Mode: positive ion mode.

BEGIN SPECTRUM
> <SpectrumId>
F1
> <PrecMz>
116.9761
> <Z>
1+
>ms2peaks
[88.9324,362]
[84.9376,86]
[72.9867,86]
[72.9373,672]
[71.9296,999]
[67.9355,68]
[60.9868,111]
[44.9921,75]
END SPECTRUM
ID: Likely inorganic or metal-containing ion.

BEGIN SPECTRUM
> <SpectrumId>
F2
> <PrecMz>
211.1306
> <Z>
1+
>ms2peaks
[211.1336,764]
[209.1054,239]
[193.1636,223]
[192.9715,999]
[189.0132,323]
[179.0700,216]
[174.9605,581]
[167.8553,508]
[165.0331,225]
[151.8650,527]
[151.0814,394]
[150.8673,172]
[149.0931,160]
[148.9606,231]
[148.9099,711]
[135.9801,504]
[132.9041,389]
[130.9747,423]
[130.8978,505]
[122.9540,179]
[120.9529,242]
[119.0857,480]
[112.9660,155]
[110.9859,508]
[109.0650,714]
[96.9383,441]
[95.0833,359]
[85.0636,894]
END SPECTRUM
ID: No confident match or formula.

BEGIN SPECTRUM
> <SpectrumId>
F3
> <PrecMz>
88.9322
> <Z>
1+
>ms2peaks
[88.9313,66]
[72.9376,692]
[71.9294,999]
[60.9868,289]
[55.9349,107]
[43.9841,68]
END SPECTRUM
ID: Likely inorganic or metal-containing ion.

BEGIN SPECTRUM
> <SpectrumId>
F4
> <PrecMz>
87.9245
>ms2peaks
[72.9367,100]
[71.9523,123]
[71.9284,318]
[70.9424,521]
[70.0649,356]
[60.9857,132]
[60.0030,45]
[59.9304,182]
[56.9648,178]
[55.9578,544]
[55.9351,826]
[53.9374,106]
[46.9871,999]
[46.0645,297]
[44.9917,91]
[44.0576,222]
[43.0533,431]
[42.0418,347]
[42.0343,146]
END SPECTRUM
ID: Likely inorganic or metal-containing ion.

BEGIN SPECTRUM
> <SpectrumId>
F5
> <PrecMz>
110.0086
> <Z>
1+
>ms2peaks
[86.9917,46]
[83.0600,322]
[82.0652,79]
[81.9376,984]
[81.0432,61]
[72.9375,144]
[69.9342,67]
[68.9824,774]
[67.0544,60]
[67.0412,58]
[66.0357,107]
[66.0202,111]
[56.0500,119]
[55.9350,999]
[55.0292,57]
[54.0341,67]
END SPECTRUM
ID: Likely inorganic or metal-containing ion.

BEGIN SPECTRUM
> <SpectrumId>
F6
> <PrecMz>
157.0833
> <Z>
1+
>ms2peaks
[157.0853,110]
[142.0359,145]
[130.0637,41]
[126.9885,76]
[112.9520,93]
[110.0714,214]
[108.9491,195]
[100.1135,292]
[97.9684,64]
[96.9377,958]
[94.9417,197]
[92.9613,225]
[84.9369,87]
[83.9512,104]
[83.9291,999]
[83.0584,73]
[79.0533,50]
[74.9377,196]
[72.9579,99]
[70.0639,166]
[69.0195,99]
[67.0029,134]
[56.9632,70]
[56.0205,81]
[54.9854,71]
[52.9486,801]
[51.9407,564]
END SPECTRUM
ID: Likely inorganic or metal-containing ion.

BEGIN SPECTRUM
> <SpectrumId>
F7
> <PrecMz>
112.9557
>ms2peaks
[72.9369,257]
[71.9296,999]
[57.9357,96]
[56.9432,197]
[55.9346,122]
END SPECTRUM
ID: Likely inorganic or metal-containing ion.

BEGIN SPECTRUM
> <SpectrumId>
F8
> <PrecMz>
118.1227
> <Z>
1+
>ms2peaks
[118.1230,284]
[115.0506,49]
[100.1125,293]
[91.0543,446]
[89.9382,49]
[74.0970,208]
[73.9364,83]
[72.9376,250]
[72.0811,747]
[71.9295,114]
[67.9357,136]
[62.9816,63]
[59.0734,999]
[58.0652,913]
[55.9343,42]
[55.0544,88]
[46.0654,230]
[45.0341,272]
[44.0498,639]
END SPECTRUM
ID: [M+H]+ of C6H15NO, probably N,N-Diethylethanolamine, CCN(CC)CCO. Class: Organonitrogen compounds.
Annotated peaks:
  118.1230 C6H16NO+ precursor
  100.1125 C6H14N+ (H2O lost)
  74.0970 C4H12N+ (C2H4O lost)
  72.0811 C4H10N+ (C2H6O lost)
  58.0652 C3H8N+ (C3H8O lost)
  55.0544 C4H7+ (C2H9NO lost)
  46.0654 C2H8N+ (C4H8O lost)
  45.0341 C2H5O+ (C4H11N lost)
  44.0498 C2H6N+ (C4H10O lost)
Structure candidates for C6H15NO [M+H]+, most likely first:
  N,N-Diethylethanolamine, CCN(CC)CCO (77%)
  other (23%)

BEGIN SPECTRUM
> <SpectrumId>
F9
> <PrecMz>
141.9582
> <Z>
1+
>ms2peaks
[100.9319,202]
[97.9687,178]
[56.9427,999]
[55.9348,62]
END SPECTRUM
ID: Likely inorganic or metal-containing ion.

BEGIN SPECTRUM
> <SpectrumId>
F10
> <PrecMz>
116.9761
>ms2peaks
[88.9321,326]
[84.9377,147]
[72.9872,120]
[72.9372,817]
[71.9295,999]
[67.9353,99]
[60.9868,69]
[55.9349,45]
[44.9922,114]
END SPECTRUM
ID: Likely inorganic or metal-containing ion.

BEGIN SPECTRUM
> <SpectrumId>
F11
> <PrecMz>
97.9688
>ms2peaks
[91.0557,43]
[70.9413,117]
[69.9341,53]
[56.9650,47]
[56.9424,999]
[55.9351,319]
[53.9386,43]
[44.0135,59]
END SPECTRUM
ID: Likely inorganic or metal-containing ion.

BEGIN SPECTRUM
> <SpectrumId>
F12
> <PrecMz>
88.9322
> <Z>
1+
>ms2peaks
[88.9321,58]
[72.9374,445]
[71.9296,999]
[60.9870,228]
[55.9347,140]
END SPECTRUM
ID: Likely inorganic or metal-containing ion.

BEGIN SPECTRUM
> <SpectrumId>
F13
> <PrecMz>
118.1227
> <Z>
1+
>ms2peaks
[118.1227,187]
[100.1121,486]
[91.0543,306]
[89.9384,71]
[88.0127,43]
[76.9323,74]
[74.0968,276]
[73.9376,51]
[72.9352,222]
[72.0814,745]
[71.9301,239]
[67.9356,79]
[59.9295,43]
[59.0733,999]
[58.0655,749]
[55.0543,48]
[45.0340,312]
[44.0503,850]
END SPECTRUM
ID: [M+H]+ of C6H15NO, probably N,N-Diethylethanolamine, CCN(CC)CCO.
Annotated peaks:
  118.1227 C6H16NO+ precursor
  100.1121 C6H14N+ (H2O lost)
  74.0968 C4H12N+ (C2H4O lost)
  72.0814 C4H10N+ (C2H6O lost)
  58.0655 C3H8N+ (C3H8O lost)
  55.0543 C4H7+ (C2H9NO lost)
  45.0340 C2H5O+ (C4H11N lost)
  44.0503 C2H6N+ (C4H10O lost)
Structure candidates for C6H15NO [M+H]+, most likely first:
  N,N-Diethylethanolamine, CCN(CC)CCO (78%)
  other (22%)

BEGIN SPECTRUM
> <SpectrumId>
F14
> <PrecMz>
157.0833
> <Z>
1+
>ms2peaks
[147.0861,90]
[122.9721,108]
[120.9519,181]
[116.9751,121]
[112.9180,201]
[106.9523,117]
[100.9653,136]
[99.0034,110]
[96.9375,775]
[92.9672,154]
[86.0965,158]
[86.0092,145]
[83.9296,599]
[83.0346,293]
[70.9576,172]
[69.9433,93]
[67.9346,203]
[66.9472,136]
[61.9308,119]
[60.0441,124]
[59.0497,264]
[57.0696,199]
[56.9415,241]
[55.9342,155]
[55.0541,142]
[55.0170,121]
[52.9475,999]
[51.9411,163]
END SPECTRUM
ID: Fragments with one fitting formula: 59.0497 C3H7O+, 57.0696 C4H9+, 55.0170 C3H3O+.

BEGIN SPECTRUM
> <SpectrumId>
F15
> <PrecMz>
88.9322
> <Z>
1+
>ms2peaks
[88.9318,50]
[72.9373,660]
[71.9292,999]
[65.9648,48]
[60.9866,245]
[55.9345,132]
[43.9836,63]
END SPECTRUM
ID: Likely inorganic or metal-containing ion.

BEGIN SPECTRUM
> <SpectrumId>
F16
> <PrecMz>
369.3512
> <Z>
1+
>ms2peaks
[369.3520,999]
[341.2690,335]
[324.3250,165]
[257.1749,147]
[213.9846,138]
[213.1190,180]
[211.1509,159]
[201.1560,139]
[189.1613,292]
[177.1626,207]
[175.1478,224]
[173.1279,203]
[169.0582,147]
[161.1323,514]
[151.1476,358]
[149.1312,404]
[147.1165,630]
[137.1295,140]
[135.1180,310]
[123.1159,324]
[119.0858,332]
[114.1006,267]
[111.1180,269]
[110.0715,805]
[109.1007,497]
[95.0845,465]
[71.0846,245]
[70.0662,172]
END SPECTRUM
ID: Fragments with one fitting formula: 161.1323 C12H17+, 151.1476 C11H19+, 147.1165 C11H15+, 123.1159 C9H15+, 119.0858 C9H11+, 109.1007 C8H13+.

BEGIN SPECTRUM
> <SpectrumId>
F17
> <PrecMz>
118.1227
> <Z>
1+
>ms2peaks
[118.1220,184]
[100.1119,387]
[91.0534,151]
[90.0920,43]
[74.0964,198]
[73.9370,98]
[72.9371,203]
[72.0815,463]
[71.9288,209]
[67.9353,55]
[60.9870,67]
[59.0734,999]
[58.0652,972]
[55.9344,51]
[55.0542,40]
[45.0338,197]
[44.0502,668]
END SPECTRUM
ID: [M+H]+ of C6H15NO, probably N,N-Diethylethanolamine, CCN(CC)CCO. Class: Organonitrogen compounds.
Annotated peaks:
  118.1220 C6H16NO+ precursor
  100.1119 C6H14N+ (H2O lost)
  90.0920 C4H12NO+ (C2H4 lost)
  74.0964 C4H12N+ (C2H4O lost)
  72.0815 C4H10N+ (C2H6O lost)
  58.0652 C3H8N+ (C3H8O lost)
  55.0542 C4H7+ (C2H9NO lost)
  45.0338 C2H5O+ (C4H11N lost)
  44.0502 C2H6N+ (C4H10O lost)
Structure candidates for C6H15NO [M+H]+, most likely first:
  N,N-Diethylethanolamine, CCN(CC)CCO (78%)
  other (22%)

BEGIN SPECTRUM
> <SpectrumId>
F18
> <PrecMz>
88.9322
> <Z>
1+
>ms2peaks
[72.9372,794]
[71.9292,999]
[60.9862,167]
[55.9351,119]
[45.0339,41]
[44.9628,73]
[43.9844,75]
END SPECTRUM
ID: Likely inorganic or metal-containing ion.

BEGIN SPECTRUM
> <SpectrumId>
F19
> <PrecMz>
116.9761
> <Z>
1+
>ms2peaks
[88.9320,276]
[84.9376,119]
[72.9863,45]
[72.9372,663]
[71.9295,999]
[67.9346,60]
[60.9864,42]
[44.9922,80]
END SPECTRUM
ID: Likely inorganic or metal-containing ion.

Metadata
Organism or sample type: Homo sapiens
Acquired on: 6545 Q-TOF LC/MS
Title: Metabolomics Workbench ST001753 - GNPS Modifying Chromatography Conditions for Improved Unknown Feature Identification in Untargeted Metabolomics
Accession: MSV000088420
